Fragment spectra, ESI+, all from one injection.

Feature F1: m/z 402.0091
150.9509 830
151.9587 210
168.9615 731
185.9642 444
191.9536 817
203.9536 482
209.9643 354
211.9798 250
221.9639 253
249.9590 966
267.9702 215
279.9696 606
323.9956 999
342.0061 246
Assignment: Reads as inorganic or metal-containing ion. (p = 0.80).

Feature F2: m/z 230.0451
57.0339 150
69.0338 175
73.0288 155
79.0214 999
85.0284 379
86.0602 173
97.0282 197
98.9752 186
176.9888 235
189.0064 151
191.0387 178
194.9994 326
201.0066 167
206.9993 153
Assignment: Low-mass fragments fit 97.0282 C5H5O2+, 73.0288 C3H5O2+.

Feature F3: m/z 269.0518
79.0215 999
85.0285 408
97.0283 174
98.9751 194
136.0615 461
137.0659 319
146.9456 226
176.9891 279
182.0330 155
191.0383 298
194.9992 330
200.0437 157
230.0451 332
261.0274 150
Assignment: Reads as metal adduct ion. (p = 0.53).

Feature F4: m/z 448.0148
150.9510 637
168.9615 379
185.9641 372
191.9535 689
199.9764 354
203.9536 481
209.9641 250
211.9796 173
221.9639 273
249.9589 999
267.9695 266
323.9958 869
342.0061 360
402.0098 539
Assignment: Reads as inorganic or metal-containing ion. (p = 0.80).

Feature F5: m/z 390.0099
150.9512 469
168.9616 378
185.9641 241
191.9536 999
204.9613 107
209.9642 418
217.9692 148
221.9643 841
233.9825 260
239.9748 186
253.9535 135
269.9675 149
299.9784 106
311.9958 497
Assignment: Reads as inorganic or metal-containing ion. (p = 0.80).

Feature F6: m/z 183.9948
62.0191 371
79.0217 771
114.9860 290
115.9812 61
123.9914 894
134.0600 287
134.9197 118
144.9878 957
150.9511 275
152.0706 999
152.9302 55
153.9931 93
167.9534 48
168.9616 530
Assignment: Reads as inorganic or metal-containing ion. (p = 0.80).

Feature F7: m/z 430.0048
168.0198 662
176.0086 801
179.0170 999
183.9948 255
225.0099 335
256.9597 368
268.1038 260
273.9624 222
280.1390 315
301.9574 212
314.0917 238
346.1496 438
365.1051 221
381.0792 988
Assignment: Reads as inorganic or metal-containing ion. This scan alone may not settle the call. (p = 0.78).

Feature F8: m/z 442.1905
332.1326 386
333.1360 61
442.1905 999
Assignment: The ion is C17H32NO12+. This scan alone may not settle the call.

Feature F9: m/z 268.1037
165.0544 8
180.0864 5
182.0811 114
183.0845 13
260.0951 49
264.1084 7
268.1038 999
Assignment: Best ion formula, uncertain: C10H14N5O4+. This scan alone may not settle the call. (p = 0.89).
Structure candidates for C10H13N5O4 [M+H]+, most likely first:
2-(hydroxymethyl)-5-(2-imino-1H-purin-9-yl)oxolane-3,4-diol, N=c1nc2c(c[nH]1)ncn2C1OC(CO)C(O)C1O: 0.11
2-(6-aminopurin-9-yl)-5-methoxyoxolane-3,4-diol, COC1OC(n2cnc3c(N)ncnc32)C(O)C1O: 0.06
Adenosine, Nc1ncnc2c1ncn2C1OC(CO)C(O)C1O: 0.06
other: 0.77

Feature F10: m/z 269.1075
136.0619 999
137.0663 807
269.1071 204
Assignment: The ion is C10H14N5O4+. The selected precursor is its M+1 isotope peak. (p = 0.96).

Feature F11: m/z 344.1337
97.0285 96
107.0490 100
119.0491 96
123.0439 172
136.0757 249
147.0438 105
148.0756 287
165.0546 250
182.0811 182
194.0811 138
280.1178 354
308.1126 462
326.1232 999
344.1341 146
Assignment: [M+H]+ of C15H21NO8; probably N-Fructosyl tyrosine, O=C(O)C(Cc1ccc(O)cc1)NCC1(O)OC(CO)C(O)C1O or a near isomer. Likely class: Carboxylic acids and derivatives. (p = 0.83).
Structure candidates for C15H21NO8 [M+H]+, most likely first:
N-(1-deoxy-fructopyranos-1-yl)-tyrosine betaine, O=C(O)C(Cc1ccc(O)cc1)NCC1(O)OCC(O)C(O)C1O: 0.18
N-Fructosyl tyrosine, O=C(O)C(Cc1ccc(O)cc1)NCC1(O)OC(CO)C(O)C1O: 0.17
O=C(O)C(Cc1ccc(O)cc1)NCC(=O)C(O)C(O)C(O)CO: 0.03
other: 0.62
Peak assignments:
m/z 97.0285 C5H5O2+
m/z 107.0490 C7H7O+
m/z 119.0491 C8H7O+
m/z 123.0439 C7H7O2+
m/z 136.0757 C8H10NO+
m/z 147.0438 C9H7O2+ loss of C6H15NO6
m/z 148.0756 C9H10NO+ loss of C6H12O7
m/z 165.0546 C9H9O3+ loss of C6H13NO5
m/z 182.0811 C9H12NO3+ loss of C6H10O5
m/z 194.0811 C10H12NO3+ loss of C5H10O5
m/z 280.1178 C14H18NO5+ loss of CH2O2 + H2O
m/z 308.1126 C15H18NO6+ loss of 2 H2O
m/z 326.1232 C15H20NO7+ loss of H2O
m/z 344.1341 C15H22NO8+ precursor

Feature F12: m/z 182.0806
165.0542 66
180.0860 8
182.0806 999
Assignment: The ion is C9H12NO3+. Likely class: Carboxylic acids and derivatives. This scan alone may not settle the call. (p = 0.94).
Peak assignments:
m/z 165.0542 C9H9O3+ loss of NH3
m/z 182.0806 C9H12NO3+ precursor

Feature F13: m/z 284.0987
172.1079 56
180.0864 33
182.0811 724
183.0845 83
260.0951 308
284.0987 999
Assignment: Likely formula C10H13N5O5 ([M+H]+, ion C10H14N5O5+). This scan alone may not settle the call. (p = 0.73).
Structure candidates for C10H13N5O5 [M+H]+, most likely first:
Guanosine, Nc1nc2c(ncn2C2OC(CO)C(O)C2O)c(=O)[nH]1: 0.32
Crotonoside, Nc1nc(O)nc2c1ncn2C1OC(CO)C(O)C1O: 0.06
other: 0.62
Peak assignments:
m/z 172.1079 C7H14N3O2+ loss of C3N2O3
m/z 284.0987 C10H14N5O5+ precursor

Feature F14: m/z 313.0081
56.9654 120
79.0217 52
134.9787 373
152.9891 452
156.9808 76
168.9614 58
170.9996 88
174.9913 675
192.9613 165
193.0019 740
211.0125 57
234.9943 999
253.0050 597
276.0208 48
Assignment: No confident match or formula.

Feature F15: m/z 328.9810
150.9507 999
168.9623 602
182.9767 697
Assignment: Reads as inorganic or metal-containing ion. This scan alone may not settle the call. (p = 0.78).

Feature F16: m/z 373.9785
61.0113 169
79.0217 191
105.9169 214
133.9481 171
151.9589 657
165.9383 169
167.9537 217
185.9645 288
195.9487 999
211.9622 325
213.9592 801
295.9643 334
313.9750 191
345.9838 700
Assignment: Reads as inorganic or metal-containing ion. (p = 0.80).

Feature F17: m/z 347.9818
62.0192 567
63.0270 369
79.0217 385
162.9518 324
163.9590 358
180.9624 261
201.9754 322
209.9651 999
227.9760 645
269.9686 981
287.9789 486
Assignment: Reads as inorganic or metal-containing ion. (p = 0.80).

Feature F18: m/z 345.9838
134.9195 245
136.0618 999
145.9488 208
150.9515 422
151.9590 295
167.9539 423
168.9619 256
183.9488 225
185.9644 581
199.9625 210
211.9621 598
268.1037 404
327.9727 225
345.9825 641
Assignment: Reads as inorganic or metal-containing ion. (p = 0.65).

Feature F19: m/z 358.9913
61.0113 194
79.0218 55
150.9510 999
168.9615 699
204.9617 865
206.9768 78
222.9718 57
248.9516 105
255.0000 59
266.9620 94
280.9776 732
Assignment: Reads as inorganic or metal-containing ion. (p = 0.80).

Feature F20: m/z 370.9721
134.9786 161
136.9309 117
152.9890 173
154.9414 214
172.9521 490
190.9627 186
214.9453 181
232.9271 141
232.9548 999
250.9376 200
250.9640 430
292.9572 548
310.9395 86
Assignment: Reads as inorganic or metal-containing ion. (p = 0.80).

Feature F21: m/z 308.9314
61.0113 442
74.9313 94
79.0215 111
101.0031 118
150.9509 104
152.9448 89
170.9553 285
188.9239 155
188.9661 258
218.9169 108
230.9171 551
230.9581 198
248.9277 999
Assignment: Reads as inorganic or metal-containing ion. (p = 0.65).

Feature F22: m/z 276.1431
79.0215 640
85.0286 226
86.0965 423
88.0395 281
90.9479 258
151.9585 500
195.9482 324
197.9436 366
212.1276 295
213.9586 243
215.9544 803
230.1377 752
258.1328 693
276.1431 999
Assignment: Best ion formula, uncertain: C12H22NO6+.

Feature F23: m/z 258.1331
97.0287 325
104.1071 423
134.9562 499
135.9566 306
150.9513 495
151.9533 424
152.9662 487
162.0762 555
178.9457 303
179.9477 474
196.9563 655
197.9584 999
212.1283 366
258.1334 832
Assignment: Best ion formula, uncertain: C12H20NO5+. Another ion of the same compound would help confirm this. Much of the strong signal is not assigned to this ion.

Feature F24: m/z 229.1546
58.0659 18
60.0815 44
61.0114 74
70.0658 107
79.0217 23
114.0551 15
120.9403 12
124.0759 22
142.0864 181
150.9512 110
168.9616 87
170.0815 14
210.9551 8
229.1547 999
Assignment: Best ion formula, uncertain: C11H21N2O3+. (p = 0.79).
Peak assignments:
m/z 58.0659 C3H8N+ loss of C8H13NO3
m/z 60.0815 C3H10N+ loss of C8H11NO3
m/z 70.0658 C4H8N+ loss of C7H13NO3
m/z 114.0551 C5H8NO2+ loss of C6H13NO
m/z 124.0759 C7H10NO+ loss of C4H11NO2
m/z 142.0864 C7H12NO2+ loss of C4H9NO
m/z 170.0815 C8H12NO3+ loss of C3H9N
m/z 229.1547 C11H21N2O3+ precursor

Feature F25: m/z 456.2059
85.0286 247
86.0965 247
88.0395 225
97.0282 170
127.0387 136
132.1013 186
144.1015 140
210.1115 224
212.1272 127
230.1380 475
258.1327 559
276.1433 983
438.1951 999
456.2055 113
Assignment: Likely formula C18H33NO12 ([M+H]+, ion C18H34NO12+). (p = 0.96).
Structure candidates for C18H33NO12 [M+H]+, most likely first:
CC(C)CC(NCC1(O)OCC(O)C(OC2OC(CO)C(O)C(O)C2O)C1O)C(=O)O: 0.23
CC(C)CC(NCC1(O)OC(CO)C(OC2OC(CO)C(O)C(O)C2O)C1O)C(=O)O: 0.13
other: 0.64
Peak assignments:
m/z 85.0286 C4H5O2+
m/z 86.0965 C5H12N+
m/z 88.0395 C3H6NO2+
m/z 97.0282 C5H5O2+
m/z 127.0387 C6H7O3+
m/z 132.1013 C6H14NO2+
m/z 144.1015 C7H14NO2+
m/z 210.1115 C11H16NO3+
m/z 212.1272 C11H18NO3+
m/z 230.1380 C11H20NO4+
m/z 258.1327 C12H20NO5+ loss of C6H14O7
m/z 276.1433 C12H22NO6+ loss of C6H12O6
m/z 456.2055 C18H34NO12+ precursor

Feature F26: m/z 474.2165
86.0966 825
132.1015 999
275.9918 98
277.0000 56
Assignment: Low-mass fragments fit 132.1015 C6H14NO2+, 86.0966 C5H12N+.

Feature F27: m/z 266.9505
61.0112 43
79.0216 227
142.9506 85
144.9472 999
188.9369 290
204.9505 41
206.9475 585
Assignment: Reads as inorganic or metal-containing ion. (p = 0.80).

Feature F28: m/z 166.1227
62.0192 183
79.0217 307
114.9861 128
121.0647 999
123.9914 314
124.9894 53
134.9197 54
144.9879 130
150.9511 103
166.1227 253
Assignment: The ion is C10H16NO+.

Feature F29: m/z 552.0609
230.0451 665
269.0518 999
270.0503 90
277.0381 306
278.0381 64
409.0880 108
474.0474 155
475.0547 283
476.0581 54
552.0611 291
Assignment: Reads as inorganic or metal-containing ion. This scan alone may not settle the call. (p = 0.78).
